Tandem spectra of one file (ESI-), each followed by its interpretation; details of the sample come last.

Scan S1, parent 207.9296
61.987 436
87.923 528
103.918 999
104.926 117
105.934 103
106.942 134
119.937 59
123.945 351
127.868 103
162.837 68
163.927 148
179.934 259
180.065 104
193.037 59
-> Reads as inorganic or metal-containing ion. Observed at 9.2 min. Energy setting: 30.

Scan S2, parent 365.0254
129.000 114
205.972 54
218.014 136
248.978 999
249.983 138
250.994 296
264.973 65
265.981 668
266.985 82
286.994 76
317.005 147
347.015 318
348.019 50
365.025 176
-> Mass differences fit H2O to 347.015. Formula candidates: C15H13N2O5S2- (87% of fragment height). Top candidate: [M-H]- of C15H14N2O5S2. Assuming C15H13N2O5S2-: assigned ions: 347.015 C15H11N2O4S2-, 317.005 C14H9N2O3S2-, 286.994 C13H7N2O2S2-, 250.994 C10H7N2O2S2-. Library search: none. Observed at 9.2 min. Energy setting: 30.

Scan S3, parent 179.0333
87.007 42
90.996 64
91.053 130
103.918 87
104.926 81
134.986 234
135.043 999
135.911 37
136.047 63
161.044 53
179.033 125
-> Mass differences fit CO2 to 135.043. No formula scored well. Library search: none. Observed at 9.1 min. Energy setting: 30.

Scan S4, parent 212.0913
57.033 149
99.080 114
101.059 278
111.030 95
118.898 143
120.897 122
134.893 103
140.106 999 C8H14NO- loss of C2O3
166.875 173
167.882 105
168.064 89
168.101 913 C9H14NO2- loss of CO2
184.901 226
212.091 938 C10H14NO4- precursor
-> Tentative composition C10H14NO4-. Observed at 9.3 min. Energy setting: 30.

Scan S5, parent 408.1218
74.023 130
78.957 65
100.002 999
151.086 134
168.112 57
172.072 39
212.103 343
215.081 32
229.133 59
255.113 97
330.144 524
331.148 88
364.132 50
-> Likely formula C18H23N3O6S ([M-H]-, ion C18H22N3O6S-). Some main peaks are unassigned, so the spectrum may be mixed. Observed at 9.3 min. Energy setting: 30.

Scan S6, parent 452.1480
100.002 854
118.049 296
144.028 223 C5H6NO4-
212.103 425 C9H14N3O3-
215.081 113 C12H11N2O2-
229.133 184 C14H17N2O-
255.113 234
255.232 560
330.144 440 C17H20N3O4-
364.133 153 C19H24O5S-•
374.170 999 C19H24N3O5- loss of CH2O2S
375.175 179
408.159 111
452.148 206 C20H26N3O7S- precursor
-> Tentative composition C20H26N3O7S-. This ion alone may not settle the call. Observed at 9.3 min. Energy setting: 30.

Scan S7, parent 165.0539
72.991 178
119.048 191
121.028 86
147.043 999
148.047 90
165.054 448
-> Mass differences fit H2O to 147.043, CH2O2 to 119.048. No formula scored well. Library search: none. Observed at 9.3 min. Energy setting: 30.

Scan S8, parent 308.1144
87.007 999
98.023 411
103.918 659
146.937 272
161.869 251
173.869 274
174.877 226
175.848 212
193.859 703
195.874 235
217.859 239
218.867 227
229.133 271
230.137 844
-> Tentative composition C15H19N2O3S-. What was isolated is the M+1 isotope of that ion. The spectrum may be mixed. Observed at 9.2 min. Energy setting: 30.

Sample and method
Organism: Homo sapiens
Study design: Human colorectal cancer RKO cells stably expressing negative control or SIRT3-targeting shRNA were compared by untargeted metabolomics. Cells were treated with nicotinamide and deprived of pyruvate for 72 h to study how SIRT3 affects cell metabolism.
Strain: RKO
Method: negative mode, HSS T3 reversed phase
Genotype: SIRT3 knockdown (shSIRT3)
Time: 72 h pyruvate deprivation
Material: colorectal cancer cells
Treatment: nicotinamide 10 mM for 6 h, then pyruvate deprivation
Dataset: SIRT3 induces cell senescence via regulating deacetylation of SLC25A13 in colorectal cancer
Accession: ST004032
